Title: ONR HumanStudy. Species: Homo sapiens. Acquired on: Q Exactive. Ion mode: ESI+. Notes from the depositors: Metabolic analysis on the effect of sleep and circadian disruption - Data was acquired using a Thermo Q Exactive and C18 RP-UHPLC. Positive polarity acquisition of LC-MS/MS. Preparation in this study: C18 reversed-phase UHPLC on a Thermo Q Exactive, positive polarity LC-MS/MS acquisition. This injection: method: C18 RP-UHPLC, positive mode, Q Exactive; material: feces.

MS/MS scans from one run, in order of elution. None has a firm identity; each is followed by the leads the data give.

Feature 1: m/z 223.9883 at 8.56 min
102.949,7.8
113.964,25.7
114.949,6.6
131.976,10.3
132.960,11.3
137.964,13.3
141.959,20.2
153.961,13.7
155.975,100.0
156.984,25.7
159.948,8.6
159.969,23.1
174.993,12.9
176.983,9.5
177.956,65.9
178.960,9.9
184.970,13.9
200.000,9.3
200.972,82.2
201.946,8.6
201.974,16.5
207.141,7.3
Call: Reads as inorganic or metal-containing ion.

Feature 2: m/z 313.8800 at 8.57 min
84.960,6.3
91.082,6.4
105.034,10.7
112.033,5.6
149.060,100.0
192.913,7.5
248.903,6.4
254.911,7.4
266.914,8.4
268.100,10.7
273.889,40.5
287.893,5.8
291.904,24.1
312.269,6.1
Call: Reads as inorganic or metal-containing ion. This scan alone may not settle the call.

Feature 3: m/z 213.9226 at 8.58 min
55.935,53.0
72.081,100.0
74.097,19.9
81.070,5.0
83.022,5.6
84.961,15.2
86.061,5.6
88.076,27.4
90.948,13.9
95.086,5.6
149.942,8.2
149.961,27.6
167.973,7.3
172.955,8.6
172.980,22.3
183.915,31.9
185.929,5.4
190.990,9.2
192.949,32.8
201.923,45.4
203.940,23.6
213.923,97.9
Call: Reads as inorganic or metal-containing ion.
